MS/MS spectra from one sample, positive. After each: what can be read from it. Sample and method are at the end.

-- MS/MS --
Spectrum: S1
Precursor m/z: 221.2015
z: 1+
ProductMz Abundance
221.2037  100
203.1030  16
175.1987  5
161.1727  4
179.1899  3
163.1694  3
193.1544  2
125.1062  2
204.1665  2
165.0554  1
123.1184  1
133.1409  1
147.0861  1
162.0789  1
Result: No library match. No formula scored well. Losses from the precursor: C2H2O to 179.1899. tR 17.3 min.

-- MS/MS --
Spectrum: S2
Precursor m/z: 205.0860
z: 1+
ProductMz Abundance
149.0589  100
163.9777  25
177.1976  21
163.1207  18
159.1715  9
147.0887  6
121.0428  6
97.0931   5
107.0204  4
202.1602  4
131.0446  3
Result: Tentative composition C12H13O3+. A better scan would help confirm this. tR 17.3 min.

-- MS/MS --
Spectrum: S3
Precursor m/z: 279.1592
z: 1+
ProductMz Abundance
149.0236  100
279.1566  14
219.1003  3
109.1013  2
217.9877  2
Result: Tentatively Dibutyl phthalate, CCCCOC(=O)c1ccccc1C(=O)OCCCC or a related isomer (C16H22O4, [M+H]+). Likely class: Benzene and substituted derivatives. tR 17.4 min.
Annotated peaks: 279.1566 C16H23O4+ precursor | 149.0236 C8H5O3+
Candidates for C16H22O4 [M+H]+, with the chance of each: Dibutyl phthalate, CCCCOC(=O)c1ccccc1C(=O)OCCCC: 0.51 | Diisobutyl phthalate, CC(C)COC(=O)c1ccccc1C(=O)OCC(C)C: 0.07 | MEHP, CCCCC(CC)COC(=O)c1ccccc1C(=O)O: 0.05 | not listed: 0.37

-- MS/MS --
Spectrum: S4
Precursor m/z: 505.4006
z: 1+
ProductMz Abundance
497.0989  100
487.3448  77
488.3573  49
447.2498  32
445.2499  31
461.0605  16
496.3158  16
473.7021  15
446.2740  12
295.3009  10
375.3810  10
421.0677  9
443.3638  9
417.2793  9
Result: Tentative composition C30H53N2O4+. A better scan would help confirm this. tR 17.6 min.

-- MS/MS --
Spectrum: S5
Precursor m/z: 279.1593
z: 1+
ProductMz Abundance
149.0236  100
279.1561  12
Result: Ion C16H23O4+, likely [M+H]+ of C16H22O4; structure open. Likely class: Benzene and substituted derivatives. tR 17.6 min.
Annotated peaks: 149.0236 C8H5O3+
Candidates for C16H22O4 [M+H]+, with the chance of each: Dibutyl phthalate, CCCCOC(=O)c1ccccc1C(=O)OCCCC: 0.30 | Diisobutyl phthalate, CC(C)COC(=O)c1ccccc1C(=O)OCC(C)C: 0.05 | Octyl hydrogen phthalate, CCCCCCCCOC(=O)c1ccccc1C(=O)O: 0.05 | not listed: 0.60

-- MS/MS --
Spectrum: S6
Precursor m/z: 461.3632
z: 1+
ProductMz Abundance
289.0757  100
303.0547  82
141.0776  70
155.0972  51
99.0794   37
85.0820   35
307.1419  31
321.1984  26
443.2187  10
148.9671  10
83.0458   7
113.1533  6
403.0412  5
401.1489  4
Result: Composition C29H49O4+; not identified further. A better scan would help confirm this. Some main peaks are unassigned, so the spectrum may be mixed. tR 17.7 min.

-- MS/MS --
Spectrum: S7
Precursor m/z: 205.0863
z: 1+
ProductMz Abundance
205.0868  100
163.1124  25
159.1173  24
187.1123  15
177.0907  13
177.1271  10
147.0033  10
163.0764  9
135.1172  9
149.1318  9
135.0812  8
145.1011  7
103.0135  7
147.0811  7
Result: Tentative composition C12H13O3+. A better scan would help confirm this. tR 17.7 min.

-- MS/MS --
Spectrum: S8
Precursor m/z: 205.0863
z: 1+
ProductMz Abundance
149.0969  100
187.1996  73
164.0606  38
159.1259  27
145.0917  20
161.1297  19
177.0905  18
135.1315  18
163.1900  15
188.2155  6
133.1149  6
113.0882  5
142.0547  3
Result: Tentative composition C12H13O3+. tR 17.7 min.

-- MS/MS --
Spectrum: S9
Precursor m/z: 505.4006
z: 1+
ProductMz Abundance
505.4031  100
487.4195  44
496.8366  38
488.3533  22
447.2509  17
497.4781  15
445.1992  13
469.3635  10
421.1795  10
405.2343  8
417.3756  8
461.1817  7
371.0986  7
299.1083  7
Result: Tentative composition C30H53N2O4+. A better scan would help confirm this. tR 17.7 min.

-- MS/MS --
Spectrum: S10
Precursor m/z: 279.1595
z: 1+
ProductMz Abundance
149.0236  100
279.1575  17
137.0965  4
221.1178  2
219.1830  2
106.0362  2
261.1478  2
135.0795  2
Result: Ion C16H23O4+, likely [M+H]+ of C16H22O4; structure open. Likely class: Benzene and substituted derivatives. tR 17.7 min.
Annotated peaks: 279.1575 C16H23O4+ precursor | 149.0236 C8H5O3+ | 137.0965 C9H13O+
Candidates for C16H22O4 [M+H]+, with the chance of each: Dibutyl phthalate, CCCCOC(=O)c1ccccc1C(=O)OCCCC: 0.30 | Diisobutyl phthalate, CC(C)COC(=O)c1ccccc1C(=O)OCC(C)C: 0.11 | MEHP, CCCCC(CC)COC(=O)c1ccccc1C(=O)O: 0.07 | Octyl hydrogen phthalate, CCCCCCCCOC(=O)c1ccccc1C(=O)O: 0.05 | not listed: 0.47

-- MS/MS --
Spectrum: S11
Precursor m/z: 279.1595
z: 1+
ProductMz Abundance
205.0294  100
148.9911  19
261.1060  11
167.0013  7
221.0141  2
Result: Composition C16H23O4+; not identified further. A better scan would help confirm this. Some main peaks are unassigned, so the spectrum may be mixed. tR 17.8 min.

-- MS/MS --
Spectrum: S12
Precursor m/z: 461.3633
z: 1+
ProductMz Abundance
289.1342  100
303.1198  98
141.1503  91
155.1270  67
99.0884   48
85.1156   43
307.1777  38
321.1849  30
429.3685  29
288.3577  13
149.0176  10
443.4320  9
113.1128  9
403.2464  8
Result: Composition C29H49O4+; not identified further. A better scan would help confirm this. Some main peaks are unassigned, so the spectrum may be mixed. tR 17.8 min.

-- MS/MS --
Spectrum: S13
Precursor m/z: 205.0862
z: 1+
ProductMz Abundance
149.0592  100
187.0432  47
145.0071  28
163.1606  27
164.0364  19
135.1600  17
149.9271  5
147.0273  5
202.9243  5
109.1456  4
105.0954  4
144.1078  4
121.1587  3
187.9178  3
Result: Tentative composition C12H13O3+. tR 17.9 min.

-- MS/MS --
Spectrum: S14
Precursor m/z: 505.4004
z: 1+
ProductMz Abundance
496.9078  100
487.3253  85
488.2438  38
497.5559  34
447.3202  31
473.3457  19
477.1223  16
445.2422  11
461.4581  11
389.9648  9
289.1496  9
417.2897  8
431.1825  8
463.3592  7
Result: Tentative composition C30H53N2O4+. A better scan would help confirm this. tR 18.0 min.

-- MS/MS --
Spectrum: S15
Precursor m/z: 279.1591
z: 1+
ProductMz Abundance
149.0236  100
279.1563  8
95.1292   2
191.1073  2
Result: Tentatively Dibutyl phthalate, CCCCOC(=O)c1ccccc1C(=O)OCCCC or a related isomer (C16H22O4, [M+H]+). Likely class: Benzene and substituted derivatives. tR 18.1 min.
Annotated peaks: 279.1563 C16H23O4+ precursor | 149.0236 C8H5O3+
Candidates for C16H22O4 [M+H]+, with the chance of each: Dibutyl phthalate, CCCCOC(=O)c1ccccc1C(=O)OCCCC: 0.52 | Diisobutyl phthalate, CC(C)COC(=O)c1ccccc1C(=O)OCC(C)C: 0.05 | Octyl hydrogen phthalate, CCCCCCCCOC(=O)c1ccccc1C(=O)O: 0.05 | not listed: 0.38

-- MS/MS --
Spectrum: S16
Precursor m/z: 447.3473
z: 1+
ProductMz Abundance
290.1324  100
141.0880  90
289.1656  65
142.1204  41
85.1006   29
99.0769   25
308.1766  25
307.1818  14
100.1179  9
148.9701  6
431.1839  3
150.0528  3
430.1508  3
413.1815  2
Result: Tentative composition C28H47O4+. Some main peaks are unassigned, so the spectrum may be mixed. tR 18.1 min.

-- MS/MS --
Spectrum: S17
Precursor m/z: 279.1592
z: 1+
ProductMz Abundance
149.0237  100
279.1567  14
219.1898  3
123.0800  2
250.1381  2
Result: Tentatively Dibutyl phthalate, CCCCOC(=O)c1ccccc1C(=O)OCCCC or a related isomer (C16H22O4, [M+H]+). Likely class: Benzene and substituted derivatives. tR 18.2 min.
Annotated peaks: 279.1567 C16H23O4+ precursor | 149.0237 C8H5O3+
Candidates for C16H22O4 [M+H]+, with the chance of each: Dibutyl phthalate, CCCCOC(=O)c1ccccc1C(=O)OCCCC: 0.52 | Diisobutyl phthalate, CC(C)COC(=O)c1ccccc1C(=O)OCC(C)C: 0.06 | Octyl hydrogen phthalate, CCCCCCCCOC(=O)c1ccccc1C(=O)O: 0.04 | not listed: 0.38

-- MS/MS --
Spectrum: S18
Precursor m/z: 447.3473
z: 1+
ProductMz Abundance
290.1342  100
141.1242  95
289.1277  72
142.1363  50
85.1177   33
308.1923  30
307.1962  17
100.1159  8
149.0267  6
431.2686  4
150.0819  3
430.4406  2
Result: Tentative composition C28H47O4+. Some main peaks are unassigned, so the spectrum may be mixed. tR 18.3 min.

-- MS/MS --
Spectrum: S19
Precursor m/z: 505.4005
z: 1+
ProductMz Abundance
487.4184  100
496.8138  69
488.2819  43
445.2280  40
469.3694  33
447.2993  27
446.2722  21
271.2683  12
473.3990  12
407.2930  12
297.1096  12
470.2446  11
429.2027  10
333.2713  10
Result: Tentative composition C30H53N2O4+. A better scan would help confirm this. tR 18.3 min.

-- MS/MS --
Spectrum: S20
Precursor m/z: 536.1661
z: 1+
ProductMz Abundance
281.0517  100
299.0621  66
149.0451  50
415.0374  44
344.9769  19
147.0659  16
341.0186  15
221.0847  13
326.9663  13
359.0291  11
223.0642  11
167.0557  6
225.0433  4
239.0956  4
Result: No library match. No formula scored well. Small ions: 149.0451 C5H9O5+, 147.0659 C6H11O4+. tR 18.5 min.

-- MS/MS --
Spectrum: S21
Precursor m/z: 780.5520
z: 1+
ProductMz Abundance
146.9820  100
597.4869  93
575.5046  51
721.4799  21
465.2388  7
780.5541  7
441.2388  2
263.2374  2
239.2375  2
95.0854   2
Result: Ion C42H80NNaO8P+, likely [M+Na]+ of C42H80NO8P; structure open. Likely class: Glycerophospholipids. tR 18.7 min.
Annotated peaks: 780.5541 C42H80NNaO8P+ precursor | 721.4799 C39H71NaO8P+ | 575.5046 C37H67O4+ | 465.2388 C23H39NaO6P+ | 146.9820 C2H5NaO4P+

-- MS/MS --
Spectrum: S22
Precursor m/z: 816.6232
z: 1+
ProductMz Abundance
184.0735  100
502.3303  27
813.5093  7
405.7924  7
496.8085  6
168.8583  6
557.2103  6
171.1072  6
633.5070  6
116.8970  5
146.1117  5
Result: A weak lead: SM 39:4;O4, C44H83N2O8P, [M+NH4]+. tR 18.9 min.
Annotated peaks: 502.3303 C26H49NO6P+ | 184.0735 C5H15NO4P+

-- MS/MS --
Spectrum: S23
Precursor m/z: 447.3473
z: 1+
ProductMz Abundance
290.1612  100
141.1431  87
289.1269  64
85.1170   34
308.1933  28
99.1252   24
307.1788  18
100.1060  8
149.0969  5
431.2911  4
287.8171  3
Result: Tentative composition C28H47O4+. Some main peaks are unassigned, so the spectrum may be mixed. tR 19.1 min.

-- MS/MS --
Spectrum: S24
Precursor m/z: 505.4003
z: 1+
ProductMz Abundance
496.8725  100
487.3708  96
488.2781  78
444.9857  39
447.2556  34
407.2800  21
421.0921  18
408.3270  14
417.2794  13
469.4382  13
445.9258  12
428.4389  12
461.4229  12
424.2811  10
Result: Tentative composition C30H53N2O4+. A better scan would help confirm this. tR 19.1 min.

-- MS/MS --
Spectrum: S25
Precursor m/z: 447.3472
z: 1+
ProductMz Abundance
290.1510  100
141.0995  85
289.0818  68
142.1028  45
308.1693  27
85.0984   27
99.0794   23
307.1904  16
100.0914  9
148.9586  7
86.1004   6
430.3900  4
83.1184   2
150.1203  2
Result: Ion C28H47O4+, likely [M+H]+ of C28H46O4; structure open. Some main peaks are unassigned, so the spectrum may be mixed. tR 19.2 min.

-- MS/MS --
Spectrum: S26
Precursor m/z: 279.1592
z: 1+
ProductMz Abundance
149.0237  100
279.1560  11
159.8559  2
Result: Ion C16H23O4+, likely [M+H]+ of C16H22O4; structure open. Likely class: Benzene and substituted derivatives. tR 19.2 min.
Annotated peaks: 149.0237 C8H5O3+
Candidates for C16H22O4 [M+H]+, with the chance of each: Dibutyl phthalate, CCCCOC(=O)c1ccccc1C(=O)OCCCC: 0.30 | Diisobutyl phthalate, CC(C)COC(=O)c1ccccc1C(=O)OCC(C)C: 0.06 | Octyl hydrogen phthalate, CCCCCCCCOC(=O)c1ccccc1C(=O)O: 0.06 | not listed: 0.58

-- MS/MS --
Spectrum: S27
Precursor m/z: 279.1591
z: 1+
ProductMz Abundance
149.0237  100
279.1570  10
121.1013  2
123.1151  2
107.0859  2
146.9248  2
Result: Tentatively Dibutyl phthalate, CCCCOC(=O)c1ccccc1C(=O)OCCCC or a related isomer (C16H22O4, [M+H]+). Likely class: Benzene and substituted derivatives. tR 19.4 min.
Annotated peaks: 279.1570 C16H23O4+ precursor | 149.0237 C8H5O3+
Candidates for C16H22O4 [M+H]+, with the chance of each: Dibutyl phthalate, CCCCOC(=O)c1ccccc1C(=O)OCCCC: 0.52 | Diisobutyl phthalate, CC(C)COC(=O)c1ccccc1C(=O)OCC(C)C: 0.07 | MEHP, CCCCC(CC)COC(=O)c1ccccc1C(=O)O: 0.05 | not listed: 0.36

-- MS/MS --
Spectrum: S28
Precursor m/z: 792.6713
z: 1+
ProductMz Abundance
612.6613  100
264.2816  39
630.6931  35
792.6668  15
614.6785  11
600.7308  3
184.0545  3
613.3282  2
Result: Composition C48H90NO7+; not identified further. A better scan would help confirm this. tR 19.5 min.

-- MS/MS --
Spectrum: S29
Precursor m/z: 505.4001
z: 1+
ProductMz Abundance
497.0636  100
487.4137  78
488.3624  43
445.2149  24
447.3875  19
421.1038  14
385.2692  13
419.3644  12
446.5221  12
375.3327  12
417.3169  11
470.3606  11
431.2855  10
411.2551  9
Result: Tentative composition C30H53N2O4+. A better scan would help confirm this. tR 19.5 min.

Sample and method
Sample origin: Homo sapiens
Mass spectrometer: LTQ Velos ETD
Material: cerebrospinal fluid
Clinical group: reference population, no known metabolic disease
Method: LC-MS/MS lipidomics, positive mode
Dataset: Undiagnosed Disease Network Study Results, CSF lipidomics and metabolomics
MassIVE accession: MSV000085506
